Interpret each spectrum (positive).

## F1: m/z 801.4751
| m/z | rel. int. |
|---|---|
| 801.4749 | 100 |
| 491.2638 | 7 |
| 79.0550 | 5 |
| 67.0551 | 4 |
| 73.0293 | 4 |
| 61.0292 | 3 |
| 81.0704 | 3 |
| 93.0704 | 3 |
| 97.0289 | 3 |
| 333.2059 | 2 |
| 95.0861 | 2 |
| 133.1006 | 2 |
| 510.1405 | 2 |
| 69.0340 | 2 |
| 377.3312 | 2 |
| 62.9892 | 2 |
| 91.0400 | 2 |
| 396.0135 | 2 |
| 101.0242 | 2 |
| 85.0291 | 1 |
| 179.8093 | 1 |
Small ions: 133.1006 C10H13+, 97.0289 C5H5O2+, 95.0861 C7H11+, 93.0704 C7H9+, 85.0291 C4H5O2+, 81.0704 C6H9+, 79.0550 C6H7+, 73.0293 C3H5O2+, 69.0340 C4H5O+, 61.0292 C2H5O2+. No confident formula. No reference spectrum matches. Collision energy 27.5.

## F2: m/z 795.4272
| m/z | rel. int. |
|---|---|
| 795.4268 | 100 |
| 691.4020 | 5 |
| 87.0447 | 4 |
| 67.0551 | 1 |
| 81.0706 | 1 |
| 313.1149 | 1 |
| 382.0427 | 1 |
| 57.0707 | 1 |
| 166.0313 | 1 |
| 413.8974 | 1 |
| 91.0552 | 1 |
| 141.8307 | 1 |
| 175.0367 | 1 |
Small ions: 87.0447 C4H7O2+, 81.0706 C6H9+, 67.0551 C5H7+, 57.0707 C4H9+. No confident formula. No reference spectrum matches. Collision energy 27.5.

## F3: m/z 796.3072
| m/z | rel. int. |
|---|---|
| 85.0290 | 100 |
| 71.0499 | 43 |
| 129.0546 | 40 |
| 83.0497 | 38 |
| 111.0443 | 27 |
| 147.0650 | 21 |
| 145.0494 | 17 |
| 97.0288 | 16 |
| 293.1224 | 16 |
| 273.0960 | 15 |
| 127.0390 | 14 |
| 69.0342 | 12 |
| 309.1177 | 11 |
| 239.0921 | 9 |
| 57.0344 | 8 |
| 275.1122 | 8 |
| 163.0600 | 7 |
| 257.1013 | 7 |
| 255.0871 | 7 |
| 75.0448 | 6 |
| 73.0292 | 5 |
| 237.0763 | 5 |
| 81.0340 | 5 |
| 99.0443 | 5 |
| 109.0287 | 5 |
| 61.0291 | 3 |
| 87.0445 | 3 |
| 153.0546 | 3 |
Likely formula C30H50O23 ([M+NH4]+, ion C30H54NO23+). Likely class: Organooxygen compounds. (p = 0.84). Collision energy 27.5.
Peaks: 57.0344 = C3H5O+ | 69.0342 = C4H5O+ | 71.0499 = C4H7O+ | 73.0292 = C3H5O2+ | 75.0448 = C3H7O2+ | 81.0340 = C5H5O+ | 83.0497 = C5H7O+ | 85.0290 = C4H5O2+ | 97.0288 = C5H5O2+ | 99.0443 = C5H7O2+ | 109.0287 = C6H5O2+ | 111.0443 = C6H7O2+ | 127.0390 = C6H7O3+ | 129.0546 = C6H9O3+ | 145.0494 = C6H9O4+ | 147.0650 = C6H11O4+ | 163.0600 = C6H11O5+ | 237.0763 = C12H13O5+ | 239.0921 = C12H15O5+ | 255.0871 = C12H15O6+ | 257.1013 = C12H17O6+ | 273.0960 = C12H17O7+ | 275.1122 = C12H19O7+ | 293.1224 = C12H21O8+ | 309.1177 = C12H21O9+

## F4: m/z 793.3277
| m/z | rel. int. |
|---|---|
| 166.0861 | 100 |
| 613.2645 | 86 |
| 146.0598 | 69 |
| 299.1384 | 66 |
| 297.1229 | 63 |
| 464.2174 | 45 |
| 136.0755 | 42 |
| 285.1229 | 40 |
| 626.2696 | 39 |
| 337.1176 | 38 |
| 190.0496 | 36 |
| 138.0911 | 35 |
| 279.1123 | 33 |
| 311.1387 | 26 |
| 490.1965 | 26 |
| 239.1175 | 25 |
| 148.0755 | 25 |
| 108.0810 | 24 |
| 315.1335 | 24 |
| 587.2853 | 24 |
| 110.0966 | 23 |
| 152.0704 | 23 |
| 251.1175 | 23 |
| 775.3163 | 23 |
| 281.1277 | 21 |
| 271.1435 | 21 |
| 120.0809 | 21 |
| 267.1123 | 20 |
[M+H]+ of C40H48N4O13; a weak lead is Bn-NCC-2, C=CC1=C(C)C(Cc2[nH]c(C3c4[nH]c(Cc5[nH]c(C=O)c(C)c5CCOC5OC(CO)C(O)C(O)C5O)c(C)c4C(=O)C3C(=O)O)c(CCC(=O)O)c2C)NC1=O or something close to it. Likely class: Tetrapyrroles and derivatives. (p = 0.51). Collision energy 27.5.
Peaks: 108.0810 = C7H10N+ | 110.0966 = C7H12N+ | 120.0809 = C8H10N+ | 136.0755 = C8H10NO+ | 138.0911 = C8H12NO+ | 146.0598 = C9H8NO+ | 148.0755 = C9H10NO+ | 152.0704 = C8H10NO2+ | 166.0861 = C9H12NO2+ | 190.0496 = C10H8NO3+ | 239.1175 = C15H15N2O+ | 251.1175 = C16H15N2O+ | 267.1123 = C16H15N2O2+ | 271.1435 = C16H19N2O2+ | 279.1123 = C17H15N2O2+ | 281.1277 = C17H17N2O2+ | 285.1229 = C16H17N2O3+ | 297.1229 = C17H17N2O3+ | 299.1384 = C17H19N2O3+ | 311.1387 = C18H19N2O3+ | 315.1335 = C17H19N2O4+ | 337.1176 = C19H17N2O4+ | 464.2174 = C26H30N3O5+ | 490.1965 = C27H28N3O6+ | 626.2696 = C32H40N3O10+ (C8H9NO3 lost) | 775.3163 = C40H47N4O12+ (H2O lost)
Structure candidates for C40H48N4O13 [M+H]+, most likely first: Bn-NCC-2, C=CC1=C(C)C(Cc2[nH]c(C3c4[nH]c(Cc5[nH]c(C=O)c(C)c5CCOC5OC(CO)C(O)C(O)C5O)c(C)c4C(=O)C3C(=O)O)c(CCC(=O)O)c2C)NC1=O, p=0.22 | none of these, p=0.78

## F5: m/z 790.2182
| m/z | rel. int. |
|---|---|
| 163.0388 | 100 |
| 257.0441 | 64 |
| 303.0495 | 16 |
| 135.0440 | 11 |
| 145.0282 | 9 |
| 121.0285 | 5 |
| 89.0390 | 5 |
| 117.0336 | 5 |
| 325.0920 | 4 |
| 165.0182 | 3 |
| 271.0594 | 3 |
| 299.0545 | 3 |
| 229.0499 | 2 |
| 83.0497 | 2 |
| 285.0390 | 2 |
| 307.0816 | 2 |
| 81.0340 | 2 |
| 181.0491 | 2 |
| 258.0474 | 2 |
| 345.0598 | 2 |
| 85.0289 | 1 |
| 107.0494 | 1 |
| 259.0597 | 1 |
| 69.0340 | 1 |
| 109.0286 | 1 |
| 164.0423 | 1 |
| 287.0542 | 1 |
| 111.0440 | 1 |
Likely formula C36H36O19 ([M+NH4]+, ion C36H40NO19+). (p = 0.71). Collision energy 27.5.
Peaks: 89.0390 = C7H5+ | 117.0336 = C8H5O+ | 121.0285 = C7H5O2+ | 135.0440 = C8H7O2+ | 145.0282 = C9H5O2+ | 163.0388 = C9H7O3+ | 257.0441 = C14H9O5+ | 303.0495 = C15H11O7+ | 325.0920 = C15H17O8+

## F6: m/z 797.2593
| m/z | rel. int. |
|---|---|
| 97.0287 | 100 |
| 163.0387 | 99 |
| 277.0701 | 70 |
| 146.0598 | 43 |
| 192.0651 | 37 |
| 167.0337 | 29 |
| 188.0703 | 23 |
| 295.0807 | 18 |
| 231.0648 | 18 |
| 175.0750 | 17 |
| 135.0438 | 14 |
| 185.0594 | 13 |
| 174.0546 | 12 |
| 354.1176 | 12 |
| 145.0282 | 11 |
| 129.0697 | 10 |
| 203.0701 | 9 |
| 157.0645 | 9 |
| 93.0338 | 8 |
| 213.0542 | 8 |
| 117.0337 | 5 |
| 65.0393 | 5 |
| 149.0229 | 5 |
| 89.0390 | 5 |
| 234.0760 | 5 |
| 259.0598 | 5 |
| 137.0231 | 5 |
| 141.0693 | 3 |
Small ions: 129.0697 C10H9+, 97.0287 C5H5O2+, 93.0338 C6H5O+, 65.0393 C5H5+. No confident formula. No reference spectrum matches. Collision energy 27.5.

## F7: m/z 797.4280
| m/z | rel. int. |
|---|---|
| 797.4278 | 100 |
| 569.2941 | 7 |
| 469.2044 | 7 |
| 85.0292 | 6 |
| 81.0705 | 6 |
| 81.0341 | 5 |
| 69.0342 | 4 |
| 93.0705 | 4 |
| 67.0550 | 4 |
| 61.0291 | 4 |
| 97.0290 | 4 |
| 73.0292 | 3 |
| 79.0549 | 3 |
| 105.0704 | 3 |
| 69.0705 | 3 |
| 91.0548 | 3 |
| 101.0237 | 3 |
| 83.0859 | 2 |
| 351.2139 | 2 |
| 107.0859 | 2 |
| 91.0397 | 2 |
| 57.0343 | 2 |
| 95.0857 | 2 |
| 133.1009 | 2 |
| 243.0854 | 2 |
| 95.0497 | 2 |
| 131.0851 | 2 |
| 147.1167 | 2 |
Small ions: 147.1167 C11H15+, 133.1009 C10H13+, 131.0851 C10H11+, 107.0859 C8H11+, 105.0704 C8H9+, 101.0237 C4H5O3+, 97.0290 C5H5O2+, 95.0857 C7H11+, 95.0497 C6H7O+, 93.0705 C7H9+, 91.0548 C7H7+, 91.0397 C3H7O3+, 85.0292 C4H5O2+, 83.0859 C6H11+, 81.0705 C6H9+, 81.0341 C5H5O+, 79.0549 C6H7+, 73.0292 C3H5O2+, 69.0705 C5H9+, 69.0342 C4H5O+, 67.0550 C5H7+, 61.0291 C2H5O2+, 57.0343 C3H5O+. No confident formula. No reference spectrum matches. Collision energy 27.5.

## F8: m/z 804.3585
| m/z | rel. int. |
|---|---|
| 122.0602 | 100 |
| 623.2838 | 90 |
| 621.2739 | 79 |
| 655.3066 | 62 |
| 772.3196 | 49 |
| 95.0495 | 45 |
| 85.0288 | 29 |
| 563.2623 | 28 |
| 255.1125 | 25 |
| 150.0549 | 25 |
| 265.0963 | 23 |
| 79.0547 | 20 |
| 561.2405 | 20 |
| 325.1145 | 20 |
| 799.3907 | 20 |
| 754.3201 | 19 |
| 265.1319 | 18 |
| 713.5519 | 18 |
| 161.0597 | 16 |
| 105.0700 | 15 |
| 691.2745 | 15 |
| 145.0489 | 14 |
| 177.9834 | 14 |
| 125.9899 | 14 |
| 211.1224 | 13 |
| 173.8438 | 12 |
Small ions: 122.0602 C7H8NO+, 105.0700 C8H9+, 95.0495 C6H7O+, 85.0288 C4H5O2+, 79.0547 C6H7+. No confident formula. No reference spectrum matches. Collision energy 27.5.

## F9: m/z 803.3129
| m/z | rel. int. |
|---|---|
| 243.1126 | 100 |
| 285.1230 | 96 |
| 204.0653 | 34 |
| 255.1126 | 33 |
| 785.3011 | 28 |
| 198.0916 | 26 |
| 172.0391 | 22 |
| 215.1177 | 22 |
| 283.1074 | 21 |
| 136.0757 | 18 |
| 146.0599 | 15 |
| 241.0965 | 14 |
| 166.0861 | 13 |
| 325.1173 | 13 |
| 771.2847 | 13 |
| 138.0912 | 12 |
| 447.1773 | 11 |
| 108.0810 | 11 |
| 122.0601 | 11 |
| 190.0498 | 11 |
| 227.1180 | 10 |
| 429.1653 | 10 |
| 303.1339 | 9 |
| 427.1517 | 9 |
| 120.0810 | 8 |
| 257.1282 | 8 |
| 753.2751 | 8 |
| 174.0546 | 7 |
Best ion formula, uncertain: C41H47N4O13+. (p = 0.59). Collision energy 27.5.
Peaks: 108.0810 = C7H10N+ | 120.0810 = C8H10N+ | 122.0601 = C7H8NO+ | 136.0757 = C8H10NO+ | 138.0912 = C8H12NO+ | 146.0599 = C9H8NO+ | 166.0861 = C9H12NO2+ | 172.0391 = C10H6NO2+ | 174.0546 = C10H8NO2+ | 190.0498 = C10H8NO3+ | 198.0916 = C13H12NO+ | 204.0653 = C11H10NO3+ | 215.1177 = C13H15N2O+ | 227.1180 = C14H15N2O+ | 241.0965 = C14H13N2O2+ | 243.1126 = C14H15N2O2+ | 255.1126 = C15H15N2O2+ | 257.1282 = C15H17N2O2+ | 283.1074 = C16H15N2O3+ | 285.1230 = C16H17N2O3+ | 303.1339 = C16H19N2O4+ | 325.1173 = C18H17N2O4+ | 427.1517 = C22H23N2O7+ | 447.1773 = C22H27N2O8+ | 753.2751 = C40H41N4O11+ (CH6O2 lost) | 771.2847 = C40H43N4O12+ (CH4O lost) | 785.3011 = C41H45N4O12+ (H2O lost)

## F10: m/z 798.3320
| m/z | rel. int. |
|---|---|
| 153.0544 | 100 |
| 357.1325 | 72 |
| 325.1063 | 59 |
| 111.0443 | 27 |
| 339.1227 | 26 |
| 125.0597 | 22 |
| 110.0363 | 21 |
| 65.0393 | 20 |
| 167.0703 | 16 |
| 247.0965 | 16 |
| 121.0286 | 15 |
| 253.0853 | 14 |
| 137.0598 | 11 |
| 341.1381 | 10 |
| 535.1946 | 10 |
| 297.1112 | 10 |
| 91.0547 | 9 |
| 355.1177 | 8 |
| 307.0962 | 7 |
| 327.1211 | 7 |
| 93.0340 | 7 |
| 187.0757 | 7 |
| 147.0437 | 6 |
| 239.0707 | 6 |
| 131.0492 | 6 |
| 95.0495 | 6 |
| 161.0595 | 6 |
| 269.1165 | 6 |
Small ions: 125.0597 C7H9O2+, 111.0443 C6H7O2+, 95.0495 C6H7O+, 93.0340 C6H5O+, 91.0547 C7H7+, 65.0393 C5H5+. No confident formula. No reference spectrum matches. Collision energy 27.5.

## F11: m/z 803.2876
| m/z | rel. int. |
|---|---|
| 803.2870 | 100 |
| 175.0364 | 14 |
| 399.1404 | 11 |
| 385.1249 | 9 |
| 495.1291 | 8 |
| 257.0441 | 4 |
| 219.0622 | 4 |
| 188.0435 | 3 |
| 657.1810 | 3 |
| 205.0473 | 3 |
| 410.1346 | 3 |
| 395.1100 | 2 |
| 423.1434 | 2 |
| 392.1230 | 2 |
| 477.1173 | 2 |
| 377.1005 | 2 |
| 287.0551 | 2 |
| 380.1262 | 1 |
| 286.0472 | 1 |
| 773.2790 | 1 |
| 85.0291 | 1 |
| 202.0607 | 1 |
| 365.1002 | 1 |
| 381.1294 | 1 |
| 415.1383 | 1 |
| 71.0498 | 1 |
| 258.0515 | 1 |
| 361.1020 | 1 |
Likely formula C41H48O15 ([M+Na]+, ion C41H48NaO15+). (p = 0.83). Collision energy 27.5.
Peaks: 71.0498 = C4H7O+ | 85.0291 = C4H5O2+ | 175.0364 = C8H8NaO3+ | 205.0473 = C9H10NaO4+ | 219.0622 = C10H12NaO4+ | 257.0441 = C14H9O5+ | 287.0551 = C15H11O6+ | 365.1002 = C19H18NaO6+ | 377.1005 = C20H18NaO6+ | 380.1262 = C22H20O6+• | 381.1294 = C29H17O+ | 385.1249 = C19H22NaO7+ | 392.1230 = C21H21NaO6+• | 395.1100 = C20H20NaO7+ | 399.1404 = C20H24NaO7+ | 773.2790 = C40H46NaO14+ (CH2O lost) | 803.2870 = C41H48NaO15+ (precursor)
Structure candidates for C41H48O15 [M+Na]+, most likely first: COc1cc(C(O)C(CO)Oc2ccc(C(O)C(CO)Oc3c(OC)cc(C4Oc5c(OC)cc(C=CCO)cc5C4CO)cc3OC)cc2OC)ccc1O (in silico), p=0.21 | none of these, p=0.79

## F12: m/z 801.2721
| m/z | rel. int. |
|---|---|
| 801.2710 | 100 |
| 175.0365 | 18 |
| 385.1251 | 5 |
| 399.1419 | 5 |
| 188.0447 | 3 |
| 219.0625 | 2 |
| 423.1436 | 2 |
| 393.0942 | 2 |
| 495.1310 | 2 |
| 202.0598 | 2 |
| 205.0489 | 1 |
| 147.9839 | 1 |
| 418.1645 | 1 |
[M+Na]+ of C41H46O15; best candidate, uncertain: COc1cc(C(O)C(CO)Oc2ccc(C(O)C(CO)Oc3c(OC)cc(C4Oc5c(OC)cc(C=CC=O)cc5C4CO)cc3OC)cc2OC)ccc1O. (p = 0.62). Collision energy 27.5.
Peaks: 175.0365 = C8H8NaO3+ | 188.0447 = C9H9NaO3+• | 205.0489 = C11H9O4+ | 219.0625 = C10H12NaO4+ | 385.1251 = C19H22NaO7+ | 393.0942 = C20H18NaO7+ | 399.1419 = C20H24NaO7+ | 801.2710 = C41H46NaO15+ (precursor)
Structure candidates for C41H46O15 [M+Na]+, most likely first: COc1cc(C(O)C(CO)Oc2ccc(C(O)C(CO)Oc3c(OC)cc(C4Oc5c(OC)cc(C=CC=O)cc5C4CO)cc3OC)cc2OC)ccc1O, p=0.62 | none of these, p=0.38

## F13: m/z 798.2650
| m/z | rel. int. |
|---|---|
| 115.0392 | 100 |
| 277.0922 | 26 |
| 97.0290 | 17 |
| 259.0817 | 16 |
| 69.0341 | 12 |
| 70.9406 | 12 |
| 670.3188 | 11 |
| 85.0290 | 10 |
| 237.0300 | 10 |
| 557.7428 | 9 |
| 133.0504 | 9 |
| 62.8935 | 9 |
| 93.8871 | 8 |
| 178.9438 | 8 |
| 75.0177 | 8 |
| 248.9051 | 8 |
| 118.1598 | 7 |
Small ions: 115.0392 C5H7O3+, 97.0290 C5H5O2+, 85.0290 C4H5O2+, 69.0341 C4H5O+. No confident formula. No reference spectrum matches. Collision energy 27.5.

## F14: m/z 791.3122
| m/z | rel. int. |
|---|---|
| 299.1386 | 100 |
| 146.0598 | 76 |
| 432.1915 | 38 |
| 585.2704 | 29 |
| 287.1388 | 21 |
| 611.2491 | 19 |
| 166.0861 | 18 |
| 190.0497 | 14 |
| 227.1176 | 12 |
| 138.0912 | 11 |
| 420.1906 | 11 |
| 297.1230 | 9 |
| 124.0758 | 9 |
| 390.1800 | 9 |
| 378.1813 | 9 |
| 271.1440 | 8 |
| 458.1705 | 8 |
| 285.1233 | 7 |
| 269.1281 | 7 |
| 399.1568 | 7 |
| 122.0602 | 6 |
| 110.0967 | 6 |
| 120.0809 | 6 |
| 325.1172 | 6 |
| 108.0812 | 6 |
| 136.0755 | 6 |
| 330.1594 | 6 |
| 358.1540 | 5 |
Losses from the precursor: C6H12O6 to 611.2491. Small ions: 124.0758 C7H10NO+, 122.0602 C7H8NO+, 120.0809 C8H10N+, 110.0967 C7H12N+, 108.0812 C7H10N+. No confident formula. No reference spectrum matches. Collision energy 27.5.

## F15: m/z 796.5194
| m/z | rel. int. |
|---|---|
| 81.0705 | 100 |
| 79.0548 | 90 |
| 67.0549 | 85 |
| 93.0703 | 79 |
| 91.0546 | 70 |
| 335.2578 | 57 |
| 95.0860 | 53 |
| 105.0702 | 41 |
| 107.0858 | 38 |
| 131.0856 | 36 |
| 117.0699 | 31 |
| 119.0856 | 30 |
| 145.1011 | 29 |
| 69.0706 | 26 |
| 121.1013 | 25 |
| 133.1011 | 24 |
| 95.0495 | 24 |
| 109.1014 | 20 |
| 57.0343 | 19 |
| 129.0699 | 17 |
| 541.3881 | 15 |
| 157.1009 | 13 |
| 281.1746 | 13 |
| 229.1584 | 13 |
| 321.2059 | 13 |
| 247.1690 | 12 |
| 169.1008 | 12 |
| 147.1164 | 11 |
Small ions: 169.1008 C13H13+, 157.1009 C12H13+, 147.1164 C11H15+, 145.1011 C11H13+, 133.1011 C10H13+, 131.0856 C10H11+, 129.0699 C10H9+, 121.1013 C9H13+, 119.0856 C9H11+, 117.0699 C9H9+, 109.1014 C8H13+, 107.0858 C8H11+, 105.0702 C8H9+, 95.0860 C7H11+, 95.0495 C6H7O+, 93.0703 C7H9+, 91.0546 C7H7+, 81.0705 C6H9+, 79.0548 C6H7+, 69.0706 C5H9+, 67.0549 C5H7+, 57.0343 C3H5O+. No confident formula. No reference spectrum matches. Collision energy 27.5.

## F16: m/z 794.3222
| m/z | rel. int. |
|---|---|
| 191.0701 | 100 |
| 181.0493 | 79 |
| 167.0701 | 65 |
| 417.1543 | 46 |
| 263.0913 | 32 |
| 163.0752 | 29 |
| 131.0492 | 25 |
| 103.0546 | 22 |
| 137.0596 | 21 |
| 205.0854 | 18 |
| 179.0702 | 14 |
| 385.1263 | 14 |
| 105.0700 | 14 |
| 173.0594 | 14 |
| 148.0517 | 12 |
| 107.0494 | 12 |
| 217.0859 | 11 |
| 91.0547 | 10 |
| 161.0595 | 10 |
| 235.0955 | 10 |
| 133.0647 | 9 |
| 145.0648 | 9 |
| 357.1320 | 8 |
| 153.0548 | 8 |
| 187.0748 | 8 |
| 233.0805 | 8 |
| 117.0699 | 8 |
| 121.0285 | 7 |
[M+NH4]+ of C38H48O17; a weak lead is COc1cc(C(O)C(CO)Oc2c(OC)cc(C3OC(c4cc(OC)c(O)c(OC)c4)C4COCC34)cc2OC)ccc1OC1OC(CO)C(O)C(O)C1O or something close to it. Likely class: Lignan glycosides. (p = 0.51). Collision energy 27.5.
Peaks: 91.0547 = C7H7+ | 103.0546 = C8H7+ | 105.0700 = C8H9+ | 107.0494 = C7H7O+ | 117.0699 = C9H9+ | 121.0285 = C7H5O2+ | 131.0492 = C9H7O+ | 133.0647 = C9H9O+ | 137.0596 = C8H9O2+ | 145.0648 = C10H9O+ | 148.0517 = C9H8O2+• | 153.0548 = C8H9O3+ | 161.0595 = C10H9O2+ | 163.0752 = C10H11O2+ | 167.0701 = C9H11O3+ | 173.0594 = C11H9O2+ | 179.0702 = C10H11O3+ | 181.0493 = C9H9O4+ | 187.0748 = C12H11O2+ | 191.0701 = C11H11O3+ | 205.0854 = C12H13O3+ | 217.0859 = C13H13O3+ | 233.0805 = C13H13O4+ | 263.0913 = C14H15O5+ | 357.1320 = C20H21O6+ | 417.1543 = C22H25O8+

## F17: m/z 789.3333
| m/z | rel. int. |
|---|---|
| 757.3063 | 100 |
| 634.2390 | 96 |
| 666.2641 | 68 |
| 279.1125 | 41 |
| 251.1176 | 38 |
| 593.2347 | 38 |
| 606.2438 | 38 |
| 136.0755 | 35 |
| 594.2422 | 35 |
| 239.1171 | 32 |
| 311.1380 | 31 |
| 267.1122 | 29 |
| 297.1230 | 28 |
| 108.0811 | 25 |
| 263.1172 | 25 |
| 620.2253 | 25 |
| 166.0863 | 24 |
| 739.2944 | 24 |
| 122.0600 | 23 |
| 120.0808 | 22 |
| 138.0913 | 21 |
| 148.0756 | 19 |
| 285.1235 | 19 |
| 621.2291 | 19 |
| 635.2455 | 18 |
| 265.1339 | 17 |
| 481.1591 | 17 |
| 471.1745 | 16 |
Likely formula C41H48N4O12 ([M+H]+, ion C41H49N4O12+). (p = 0.77). Collision energy 27.5.
Peaks: 108.0811 = C7H10N+ | 120.0808 = C8H10N+ | 122.0600 = C7H8NO+ | 136.0755 = C8H10NO+ | 138.0913 = C8H12NO+ | 148.0756 = C9H10NO+ | 166.0863 = C9H12NO2+ | 239.1171 = C15H15N2O+ | 251.1176 = C16H15N2O+ | 263.1172 = C17H15N2O+ | 265.1339 = C17H17N2O+ | 267.1122 = C16H15N2O2+ | 279.1125 = C17H15N2O2+ | 285.1235 = C16H17N2O3+ | 297.1230 = C17H17N2O3+ | 311.1380 = C18H19N2O3+ | 606.2438 = C32H36N3O9+ (C9H13NO3 lost) | 620.2253 = C32H34N3O10+ (C9H15NO2 lost) | 634.2390 = C33H36N3O10+ (C8H13NO2 lost) | 635.2455 = C33H37N3O10+• | 666.2641 = C34H40N3O11+ (C7H9NO lost) | 757.3063 = C40H45N4O11+ (CH4O lost)

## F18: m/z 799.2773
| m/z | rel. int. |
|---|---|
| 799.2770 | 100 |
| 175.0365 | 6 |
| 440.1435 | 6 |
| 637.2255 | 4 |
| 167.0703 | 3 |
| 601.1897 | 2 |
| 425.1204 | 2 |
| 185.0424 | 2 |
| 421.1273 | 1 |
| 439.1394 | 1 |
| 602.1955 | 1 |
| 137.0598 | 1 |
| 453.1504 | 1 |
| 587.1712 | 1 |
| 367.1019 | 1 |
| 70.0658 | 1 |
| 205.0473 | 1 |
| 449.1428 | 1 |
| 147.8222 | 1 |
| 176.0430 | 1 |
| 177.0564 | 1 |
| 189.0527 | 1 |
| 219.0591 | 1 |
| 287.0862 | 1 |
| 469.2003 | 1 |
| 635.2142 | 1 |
Best ion formula, uncertain: C38H48NaO17+. (p = 0.82). Collision energy 27.5.
Peaks: 137.0598 = C8H9O2+ | 167.0703 = C9H11O3+ | 175.0365 = C8H8NaO3+ | 185.0424 = C6H10NaO5+ | 189.0527 = C9H10NaO3+ | 205.0473 = C9H10NaO4+ | 425.1204 = C21H22NaO8+ | 439.1394 = C24H23O8+ | 440.1435 = C22H25NaO8+• | 453.1504 = C23H26NaO8+ | 602.1955 = C28H35NaO13+• | 635.2142 = C25H40NaO17+ (C13H8 lost) | 637.2255 = C32H38NaO12+ (C6H10O5 lost) | 799.2770 = C38H48NaO17+ (precursor)

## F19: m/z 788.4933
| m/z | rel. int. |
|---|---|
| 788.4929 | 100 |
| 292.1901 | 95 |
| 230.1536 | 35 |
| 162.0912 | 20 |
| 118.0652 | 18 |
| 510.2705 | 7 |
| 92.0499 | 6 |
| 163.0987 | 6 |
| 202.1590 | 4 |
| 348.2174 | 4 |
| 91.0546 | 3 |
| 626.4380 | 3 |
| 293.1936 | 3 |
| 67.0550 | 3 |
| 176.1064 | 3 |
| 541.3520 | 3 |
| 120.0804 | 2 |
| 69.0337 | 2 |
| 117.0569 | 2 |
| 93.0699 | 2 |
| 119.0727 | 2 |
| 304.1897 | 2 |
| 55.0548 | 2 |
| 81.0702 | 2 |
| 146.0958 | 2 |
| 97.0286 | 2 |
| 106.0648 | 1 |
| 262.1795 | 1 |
Small ions: 118.0652 C8H8N+, 92.0499 C6H6N+. No confident formula. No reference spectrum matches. Collision energy 27.5.

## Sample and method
Organism listed for the study: Clematis chinensis
Acquired on: Q Exactive
Data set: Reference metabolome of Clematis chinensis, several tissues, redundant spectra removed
